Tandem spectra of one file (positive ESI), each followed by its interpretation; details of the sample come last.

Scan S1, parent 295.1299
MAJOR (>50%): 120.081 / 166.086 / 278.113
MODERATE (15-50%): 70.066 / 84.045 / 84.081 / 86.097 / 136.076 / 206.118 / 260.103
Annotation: Tentatively Glutamylphenylalanine, NC(CCC(=O)NC(Cc1ccccc1)C(=O)O)C(=O)O or a related isomer (C14H18N2O5, [M+H]+). Retention 1.4 min.
Possible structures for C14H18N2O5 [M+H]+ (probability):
  0.18 Glutamylphenylalanine, NC(CCC(=O)NC(Cc1ccccc1)C(=O)O)C(=O)O
  0.82 something else
Peaks:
  206.118: C12H16NO2+ loss of C2H3NO3
  166.086: C9H12NO2+
  136.076: C8H10NO+
  120.081: C8H10N+
  86.097: C5H12N+
  84.081: C5H10N+
  84.045: C4H6NO+
  70.066: C4H8N+

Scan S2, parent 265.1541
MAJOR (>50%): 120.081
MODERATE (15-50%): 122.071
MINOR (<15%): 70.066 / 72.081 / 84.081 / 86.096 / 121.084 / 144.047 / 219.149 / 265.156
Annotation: Likely Phenylalanylvaline, CC(C)C(NC(=O)C(N)Cc1ccccc1)C(=O)O or a close isomer (C14H20N2O3, [M+H]+). Class: Carboxylic acids and derivatives. Retention 1.4 min.
Possible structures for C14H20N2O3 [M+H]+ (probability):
  0.89 Phenylalanylvaline, CC(C)C(NC(=O)C(N)Cc1ccccc1)C(=O)O
  0.11 something else
Peaks:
  265.156: precursor
  120.081: C8H10N+
  84.081: C5H10N+
  72.081: C4H10N+

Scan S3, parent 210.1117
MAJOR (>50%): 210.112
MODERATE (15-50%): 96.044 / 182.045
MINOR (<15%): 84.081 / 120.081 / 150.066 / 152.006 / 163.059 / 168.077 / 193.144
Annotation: Tentative composition C11H16NO3+. Retention 1.4 min.
Peaks:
  210.112: precursor
  120.081: C8H10N+ loss of C3H6O3
  96.044: C5H6NO+
  84.081: C5H10N+

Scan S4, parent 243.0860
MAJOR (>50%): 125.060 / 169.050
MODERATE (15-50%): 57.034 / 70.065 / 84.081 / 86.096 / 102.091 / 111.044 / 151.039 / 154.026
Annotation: Ranked ion formulas (unconfirmed): C12H11N4O2+ (score 0.12, explains 74%). Losses from the precursor: C5H8O4 to 111.044. By mass alone: 84.081 C5H10N+, 70.065 C4H8N+, 57.034 C3H5O+. Retention 1.3 min.

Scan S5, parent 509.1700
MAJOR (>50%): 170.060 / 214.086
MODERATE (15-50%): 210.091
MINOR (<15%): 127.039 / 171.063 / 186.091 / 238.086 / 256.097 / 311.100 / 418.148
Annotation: Unassigned. Retention 1.3 min.

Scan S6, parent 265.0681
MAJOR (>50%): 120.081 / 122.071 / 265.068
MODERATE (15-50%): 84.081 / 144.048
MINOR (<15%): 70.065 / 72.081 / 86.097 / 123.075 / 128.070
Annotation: By mass alone: 86.097 C5H12N+, 84.081 C5H10N+, 72.081 C4H10N+, 70.065 C4H8N+. Retention 1.4 min.

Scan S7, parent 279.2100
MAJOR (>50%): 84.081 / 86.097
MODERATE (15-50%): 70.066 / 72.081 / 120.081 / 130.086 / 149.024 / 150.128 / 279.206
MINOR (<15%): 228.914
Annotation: By mass alone: 86.097 C5H12N+, 72.081 C4H10N+, 70.066 C4H8N+. Retention 1.0 min.

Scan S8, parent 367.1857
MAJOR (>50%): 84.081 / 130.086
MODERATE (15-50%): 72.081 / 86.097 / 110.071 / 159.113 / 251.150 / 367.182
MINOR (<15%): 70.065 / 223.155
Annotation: Ranked ion formulas (unconfirmed): C18H27N2O6+ (score 0.29, explains 86%). By mass alone: 86.097 C5H12N+, 84.081 C5H10N+, 72.081 C4H10N+, 70.065 C4H8N+. Retention 1.1 min.

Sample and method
Organism: Mus musculus
Mass spectrometer: Q Exactive
Preparation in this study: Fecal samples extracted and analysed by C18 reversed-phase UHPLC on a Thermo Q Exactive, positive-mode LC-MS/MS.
This injection: method: C18 RP UHPLC, Q Exactive, positive mode; time: before sleep disruption; material: feces; medium: regular chow diet; latitude and longitude as deposited: 42.06 N, 87.67 W; treatment: sleep disruption; strain: C57BL/6N
Study: ONR MouseStudy
